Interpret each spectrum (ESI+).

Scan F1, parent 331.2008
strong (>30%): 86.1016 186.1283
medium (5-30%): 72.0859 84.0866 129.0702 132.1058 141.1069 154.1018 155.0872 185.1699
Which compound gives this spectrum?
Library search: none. No formula scored well. Retention time: 122 s.

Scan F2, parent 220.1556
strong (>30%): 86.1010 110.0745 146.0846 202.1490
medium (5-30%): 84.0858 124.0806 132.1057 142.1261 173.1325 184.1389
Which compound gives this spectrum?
Ion formula C10H22NO4+; adduct and structure open. Some main peaks are unassigned, so the spectrum may be mixed. Retention time: 59 s.

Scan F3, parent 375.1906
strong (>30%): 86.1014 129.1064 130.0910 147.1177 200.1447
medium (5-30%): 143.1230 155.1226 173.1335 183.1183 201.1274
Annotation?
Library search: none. No formula scored well. Retention time: 67 s.

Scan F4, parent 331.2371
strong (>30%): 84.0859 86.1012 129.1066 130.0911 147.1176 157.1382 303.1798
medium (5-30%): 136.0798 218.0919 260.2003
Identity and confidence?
Ion C15H31N4O4+, likely [M+H]+ of C15H30N4O4; structure open. Some main peaks are unassigned, so the spectrum may be mixed. Retention time: 29 s.

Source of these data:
Organism: Mus musculus
Mass spectrometer: impact
Study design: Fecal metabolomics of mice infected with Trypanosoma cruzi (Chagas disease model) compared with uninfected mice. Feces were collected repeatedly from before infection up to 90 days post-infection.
Treatment: Trypanosoma cruzi infection (CL+Luc)
Health: Chagas disease (infected)
Latitude and longitude as deposited: 32.84 N, 117.26 W
Extract: 50% methanol
Material: feces
Time: day 17 post-infection
Method: LC-MS C18 positive ESI, maXis Impact
Infection phase: post
Tags: Chagas, fecal, Trypanosoma cruzi
Repository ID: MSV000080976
